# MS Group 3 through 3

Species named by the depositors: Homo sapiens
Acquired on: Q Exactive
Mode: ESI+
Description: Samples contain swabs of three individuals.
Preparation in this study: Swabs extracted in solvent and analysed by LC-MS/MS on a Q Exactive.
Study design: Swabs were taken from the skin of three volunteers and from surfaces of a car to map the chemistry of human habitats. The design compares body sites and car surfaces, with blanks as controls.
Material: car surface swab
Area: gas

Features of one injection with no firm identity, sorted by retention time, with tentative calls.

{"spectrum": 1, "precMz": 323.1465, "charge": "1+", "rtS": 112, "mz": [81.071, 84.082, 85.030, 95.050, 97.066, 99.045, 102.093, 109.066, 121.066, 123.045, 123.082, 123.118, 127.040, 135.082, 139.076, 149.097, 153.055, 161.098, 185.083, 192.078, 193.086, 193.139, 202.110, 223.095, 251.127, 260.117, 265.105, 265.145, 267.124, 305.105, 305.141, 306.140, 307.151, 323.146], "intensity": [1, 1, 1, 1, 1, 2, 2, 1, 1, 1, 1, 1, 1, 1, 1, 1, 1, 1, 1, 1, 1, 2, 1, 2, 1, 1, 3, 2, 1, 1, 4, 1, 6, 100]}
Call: Ion C15H24NaO6+, likely [M+Na]+ of C15H24O6; structure open.

{"spectrum": 2, "precMz": 223.0944, "charge": "1+", "rtS": 112, "mz": [81.070, 85.029, 93.070, 95.050, 95.086, 97.065, 99.045, 105.070, 107.086, 109.065, 109.102, 111.081, 119.086, 121.065, 121.101, 123.081, 123.117, 136.112, 137.060, 137.096, 139.075, 145.101, 147.080, 149.096, 161.096, 163.075, 163.111, 165.091, 167.070, 181.088, 205.084, 205.122, 207.102, 207.138, 210.089, 223.094], "intensity": [9, 19, 10, 36, 11, 8, 27, 8, 10, 12, 7, 10, 15, 10, 11, 31, 19, 7, 9, 10, 8, 7, 10, 16, 8, 7, 9, 19, 7, 7, 12, 10, 9, 22, 7, 100], "ann": ["C6H9+", "C4H5O2+", "C7H9+", "C6H7O+", "C7H11+", "C6H9O+", "C5H7O2+", "C8H9+", "C8H11+", "C7H9O+", "C8H13+", "C7H11O+", "C9H11+", "C8H9O+", "C9H13+", "", "", "", "C8H9O2+ (loss of C2H7NaO2)", "C9H13O+ (loss of CH3NaO3)", "C8H11O2+ (loss of C2H5NaO2)", "", "C10H11O+ (loss of H5NaO3)", "C10H13O+ (loss of H3NaO3)", "", "C10H11O2+ (loss of H5NaO2)", "", "C10H13O2+ (loss of H3NaO2)", "C9H11O3+ (loss of CH5NaO)", "", "C10H14NaO3+ (loss of H2O)", "", "", "", "", "precursor"]}
Call: Ion C10H16NaO4+, likely [M+Na]+ of C10H16O4; structure open.

{"spectrum": 3, "precMz": 281.1015, "charge": "1+", "rtS": 115, "mz": [81.034, 89.060, 95.050, 99.044, 109.065, 111.081, 123.044, 127.039, 147.080, 165.091, 167.070, 181.085, 191.070, 192.078, 195.101, 204.078, 205.122, 206.057, 207.101, 209.081, 219.065, 220.073, 221.081, 222.085, 223.095, 234.089, 235.096, 241.015, 247.133, 251.095, 259.026, 263.091, 263.129, 264.095, 265.142, 281.105], "intensity": [75, 11, 17, 33, 18, 10, 23, 15, 10, 10, 11, 16, 19, 10, 14, 21, 10, 10, 15, 18, 13, 17, 51, 10, 21, 13, 22, 16, 12, 12, 14, 100, 14, 22, 69, 52], "ann": ["C5H5O+", "C4H9O2+", "C6H7O+", "C5H7O2+", "C7H9O+", "C7H11O+", "C7H7O2+", "C6H7O3+", "C10H11O+", "C10H13O2+", "C9H11O3+", "C10H13O3+", "C11H11O3+ (loss of C3H6O3)", "C11H12O3+•", "C11H15O3+ (loss of C3H2O3)", "C12H12O3+•", "", "", "C12H15O3+ (loss of C2H2O3)", "C11H13O4+ (loss of C3H4O2)", "C12H11O4+ (loss of C2H6O2)", "C12H12O4+•", "C12H13O4+ (loss of C2H4O2)", "", "", "C13H14O4+•", "C13H15O4+ (loss of CH2O2)", "", "", "", "", "C14H15O5+ (loss of H2O)", "", "", "", "precursor"]}
Call: Ion formula probably C14H17O6+.

{"spectrum": 4, "precMz": 283.1515, "charge": "1+", "rtS": 115, "mz": [89.060, 93.070, 95.050, 95.086, 97.066, 99.044, 101.060, 107.086, 109.065, 111.081, 121.065, 123.081, 125.060, 127.075, 133.086, 135.080, 137.098, 139.075, 147.081, 149.096, 153.091, 165.091, 167.107, 183.102, 187.112, 189.091, 205.122, 207.104, 209.117, 225.110, 247.133, 249.148, 265.113, 265.141, 266.145, 283.151], "intensity": [2, 2, 4, 2, 2, 9, 2, 3, 3, 2, 1, 2, 2, 2, 1, 2, 1, 1, 2, 2, 2, 2, 2, 2, 1, 2, 3, 2, 2, 3, 4, 2, 2, 20, 4, 100], "ann": ["C4H9O2+", "C7H9+", "C6H7O+", "C7H11+", "", "C5H7O2+", "C5H9O2+", "C8H11+", "C7H9O+", "C7H11O+", "C8H9O+", "", "C7H9O2+", "C7H11O2+", "C6H13O3+", "C9H11O+", "", "C8H11O2+", "C10H11O+", "C10H13O+", "C9H13O2+", "C10H13O2+", "C10H15O2+", "C10H15O3+", "C13H15O+ (loss of H9NaO4)", "", "C13H17O2+ (loss of H7NaO3)", "", "C12H17O3+ (loss of CH7NaO2)", "C10H18NaO4+ (loss of C3H6O)", "", "", "", "C13H22NaO4+ (loss of H2O)", "", "precursor"]}
Call: Ion C13H24NaO5+, likely [M+Na]+ of C13H24O5; structure open. A better scan would help confirm this.

{"spectrum": 5, "precMz": 274.2011, "charge": "1+", "rtS": 116, "mz": [81.071, 93.071, 95.050, 95.086, 96.054, 97.029, 98.976, 99.045, 109.065, 111.081, 116.987, 123.081, 123.117, 133.101, 135.080, 141.093, 151.112, 153.091, 154.094, 158.997, 163.114, 169.122, 173.038, 177.009, 184.047, 193.052, 193.123, 202.059, 210.149, 211.133, 212.136, 228.160, 229.143, 241.111, 257.101, 274.205], "intensity": [4, 5, 45, 7, 4, 5, 10, 37, 19, 6, 5, 6, 6, 6, 8, 4, 15, 100, 10, 8, 4, 22, 4, 5, 11, 15, 7, 4, 6, 92, 16, 7, 10, 4, 8, 21], "ann": ["", "C7H9+", "C6H7O+", "C7H11+", "", "C5H5O2+", "", "C5H7O2+", "C7H9O+", "C7H11O+", "", "", "C9H15+", "C10H13+", "C9H11O+", "", "", "", "", "", "", "C10H17O2+", "", "", "", "", "C12H17O2+ (loss of C2H11NO2)", "", "C12H20NO2+ (loss of C2H8O2)", "C12H19O3+ (loss of C2H9NO)", "", "C12H22NO3+ (loss of C2H6O)", "C12H21O4+ (loss of C2H7N)", "", "", "precursor"]}
Call: Ion C14H28NO4+, likely [M+NH4]+ of C14H24O4; structure open.

{"spectrum": 6, "precMz": 267.1578, "charge": "1+", "rtS": 117, "mz": [81.071, 85.065, 93.070, 95.051, 95.086, 97.066, 99.045, 101.060, 107.086, 109.065, 111.081, 121.067, 121.101, 123.081, 125.060, 135.080, 139.075, 141.091, 145.101, 149.096, 163.114, 165.093, 167.107, 173.096, 181.084, 189.128, 191.107, 207.141, 209.117, 211.076, 225.091, 231.138, 249.115, 249.148, 251.127, 267.161], "intensity": [7, 8, 8, 12, 9, 7, 22, 9, 10, 13, 11, 6, 10, 17, 14, 9, 7, 8, 6, 13, 8, 7, 13, 9, 8, 12, 17, 10, 45, 16, 7, 13, 11, 29, 11, 100], "ann": ["C6H9+", "C5H9O+", "C7H9+", "", "C7H11+", "", "C5H7O2+", "C5H9O2+", "C8H11+", "C7H9O+", "C7H11O+", "", "C9H13+", "", "C7H9O2+", "C9H11O+", "C8H11O2+", "C8H13O2+", "C11H13+", "C10H13O+", "", "", "C10H15O2+", "C12H13O+ (loss of C3H10O3)", "", "C13H17O+ (loss of C2H6O3)", "C12H15O2+ (loss of C3H8O2)", "", "C12H17O3+ (loss of C3H6O)", "", "", "C15H19O2+ (loss of 2 H2O)", "", "C15H21O3+ (loss of H2O)", "", "precursor"]}
Call: Ion C15H23O4+, likely [M+H]+ of C15H22O4; structure open.

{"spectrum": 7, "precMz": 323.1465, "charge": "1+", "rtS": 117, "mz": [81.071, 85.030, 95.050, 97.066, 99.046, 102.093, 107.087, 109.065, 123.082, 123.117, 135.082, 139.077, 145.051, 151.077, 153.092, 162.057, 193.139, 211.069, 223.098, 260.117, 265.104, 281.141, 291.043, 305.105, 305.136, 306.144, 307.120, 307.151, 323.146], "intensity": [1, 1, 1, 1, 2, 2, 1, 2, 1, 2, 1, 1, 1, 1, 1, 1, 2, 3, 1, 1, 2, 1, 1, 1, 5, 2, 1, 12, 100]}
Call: Ion C15H24NaO6+, likely [M+Na]+ of C15H24O6; structure open.

{"spectrum": 8, "precMz": 347.1489, "charge": "1+", "rtS": 118, "mz": [95.050, 153.054, 183.080, 185.081, 199.075, 207.081, 209.096, 211.075, 212.079, 223.075, 225.091, 226.094, 229.101, 231.080, 233.096, 235.075, 237.091, 245.096, 247.111, 249.091, 250.097, 251.106, 252.109, 253.086, 254.089, 257.096, 258.099, 265.122, 267.101, 269.117, 275.106, 276.110, 293.117, 294.120, 311.127, 312.131], "intensity": [2, 2, 3, 6, 2, 1, 2, 100, 18, 2, 13, 3, 2, 1, 4, 2, 2, 1, 3, 3, 2, 11, 3, 19, 4, 7, 2, 3, 2, 5, 14, 4, 6, 2, 8, 2], "ann": ["", "", "", "C9H13O4+", "", "", "", "C14H11O2+", "", "", "C15H13O2+", "", "", "", "", "", "", "", "", "", "", "C17H15O2+ (loss of C2H8O4)", "", "C16H13O3+ (loss of C3H10O3)", "", "C19H13O+ (loss of H10O5)", "", "", "", "C17H17O3+ (loss of C2H6O3)", "C19H15O2+ (loss of H8O4)", "", "C19H17O3+ (loss of 3 H2O)", "", "C19H19O4+ (loss of 2 H2O)", ""]}
Call: Tentatively Oc1ccc2cc1-c1cc(ccc1O)CC(O)C(O)CC(O)C(O)C2 or a related isomer (C19H22O6, [M+H]+).
Candidates for C19H22O6 [M+H]+, with the chance of each: Oc1ccc2cc1-c1cc(ccc1O)CC(O)C(O)CC(O)C(O)C2, p=0.35; Oc1ccc2cc1-c1cc(ccc1O)CC(O)C(O)C(O)CC(O)C2, p=0.11; none of these, p=0.54
